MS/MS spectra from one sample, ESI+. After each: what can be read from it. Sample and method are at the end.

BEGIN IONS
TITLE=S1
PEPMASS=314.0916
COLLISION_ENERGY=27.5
62.060 3
84.044 8 C4H6NO+
97.028 33 C5H5O2+
99.080 7 C6H11O+
123.044 4 C7H7O2+ loss of C4H9N5O2S
124.047 3
136.062 100 C5H6N5+ loss of C6H10O4S
137.079 5
164.056 5 C6H6N5O+ loss of C5H10O3S
314.092 4 C11H16N5O4S+ precursor
END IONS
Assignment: [M+H]+ of C11H15N5O4S; best candidate, uncertain: 5'-Deoxy-5'-(methylsulfinyl)adenosine, C[S+]([O-])CC1OC(n2cnc3c(N)ncnc32)C(O)C1O. Confidence 0.69.
Candidates for C11H15N5O4S [M+H]+, with the chance of each: 5'-Deoxy-5'-(methylsulfinyl)adenosine, C[S+]([O-])CC1OC(n2cnc3c(N)ncnc32)C(O)C1O 0.69 | not listed 0.31

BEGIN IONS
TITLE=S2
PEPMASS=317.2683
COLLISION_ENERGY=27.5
55.055 65 C4H7+
57.070 53 C4H9+
67.054 51 C5H7+
69.070 100 C5H9+
81.070 63 C6H9+
83.085 51 C6H11+
91.054 24 C7H7+
95.085 67 C7H11+
97.101 35 C7H13+
109.101 32 C8H13+
END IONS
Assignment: Likely 9,10-Dihydroxystearic acid, CCCCCCCCC(O)C(O)CCCCCCCC(=O)O or a close isomer (C18H36O4, [M+H]+). Confidence 0.83.

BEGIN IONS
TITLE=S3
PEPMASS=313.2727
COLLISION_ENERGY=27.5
55.055 32 C4H7+
57.070 54 C4H9+
69.070 32 C5H9+
71.085 46 C5H11+
81.070 34 C6H9+
93.070 20 C7H9+
95.085 28 C7H11+
99.080 24 C6H11O+
157.122 100 C9H17O2+ loss of C10H20O
313.273 75 C19H37O3+ precursor
END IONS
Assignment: C19H37O3+; most likely C19H36O3 as [M+H]+. No structure assigned. Confidence 0.80.
Candidates for C19H36O3 [M+H]+, with the chance of each: Methyl 10-oxooctadecanoate, CCCCCCCCC(=O)CCCCCCCCC(=O)OC 0.12 | not listed 0.88

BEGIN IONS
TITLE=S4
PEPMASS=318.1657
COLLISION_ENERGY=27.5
58.065 4
69.070 13 C5H9+
72.081 7 C4H10N+
84.044 11 C4H6NO+
86.096 100 C5H12N+
102.055 5 C4H8NO2+
130.050 9 C5H8NO3+ loss of C8H16N2O3
148.060 11 C5H10NO4+ loss of C8H14N2O2
170.045 4 C7H8NO4+ loss of C6H16N2O2
205.082 9 C7H13N2O5+ loss of C6H11NO
END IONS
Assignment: [M+H]+ of C13H23N3O6; a weak lead is Leu-Gly-Glu, CC(C)CC(N)C(=O)NCC(=O)NC(CCC(=O)O)C(=O)O or something close to it. Class: Polypeptides. Confidence 0.51.

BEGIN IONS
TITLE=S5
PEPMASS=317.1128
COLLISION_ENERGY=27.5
82.029 12 C4H4NO+
118.065 26 C8H8N+ loss of C8H9NO5
128.034 11 C5H6NO3+ loss of C11H11NO2
130.065 100 C9H8N+ loss of C7H9NO5
144.081 22 C10H10N+ loss of C6H7NO5
146.060 66 C9H8NO+ loss of C7H9NO4
169.076 11 C11H9N2+ loss of C5H8O5
188.070 35 C11H10NO2+ loss of C5H7NO3
211.086 19 C13H11N2O+ loss of C3H6O4
257.092 27 C14H13N2O3+ loss of C2H4O2
END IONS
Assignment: C16H17N2O5+; most likely C16H16N2O5 as [M+H]+. No structure assigned. Confidence 0.80.

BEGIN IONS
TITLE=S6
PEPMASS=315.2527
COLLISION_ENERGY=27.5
55.054 23 C4H7+
67.054 94 C5H7+
69.070 22 C5H9+
71.085 27 C5H11+
79.054 22 C6H7+
81.070 100 C6H9+
85.101 22 C6H13+
93.070 25 C7H9+
95.085 73 C7H11+
279.231 52 C18H31O2+ loss of 2 H2O
END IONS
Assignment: C18H35O4+; most likely C18H34O4 as [M+H]+. No structure assigned. Confidence 0.92.

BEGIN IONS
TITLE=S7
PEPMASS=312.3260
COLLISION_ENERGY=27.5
57.070 28 C4H9+
69.070 4 C5H9+
71.086 6 C5H11+
74.060 5 C3H8NO+
83.085 2 C6H11+
88.076 18 C4H10NO+
102.091 11 C5H12NO+
116.107 4 C6H14NO+ loss of C14H28
256.263 53 C16H34NO+ loss of C4H8
312.326 100 C20H42NO+ precursor
END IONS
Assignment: [M+H]+ of C20H41NO; a weak lead is N-(4-methylpentyl)tetradecanamide, CCCCCCCCCCCCCC(=O)NCCCC(C)C or something close to it. Class: Fatty Acyls. Confidence 0.52.

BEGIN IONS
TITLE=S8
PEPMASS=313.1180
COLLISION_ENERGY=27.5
118.065 25 C8H8N+ loss of C9H9NO4
126.055 100 C6H8NO2+ loss of C11H9NO2
130.065 24 C9H8N+ loss of C8H9NO4
136.039 16 C7H6NO2+ loss of C10H11NO2
138.055 54 C7H8NO2+ loss of C10H9NO2
146.060 46 C9H8NO+ loss of C8H9NO3
170.060 16 C11H8NO+ loss of C6H9NO3
184.060 26 C8H10NO4+ loss of C9H7N
188.070 21 C11H10NO2+ loss of C6H7NO2
313.117 50 C17H17N2O4+ precursor
END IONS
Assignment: [M+H]+ of C17H16N2O4; best candidate, uncertain: Calipyridone C, Cc1cc(O)cc(=O)n1C(Cc1c[nH]c2ccccc12)C(=O)O. Confidence 0.53.
Candidates for C17H16N2O4 [M+H]+, with the chance of each: Calipyridone C, Cc1cc(O)cc(=O)n1C(Cc1c[nH]c2ccccc12)C(=O)O 0.53 | not listed 0.47

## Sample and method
Species named by the depositors: Glycine max
Instrument: Q Exactive
Study: Reference metabolome of Glycine max, several tissues, redundant spectra removed
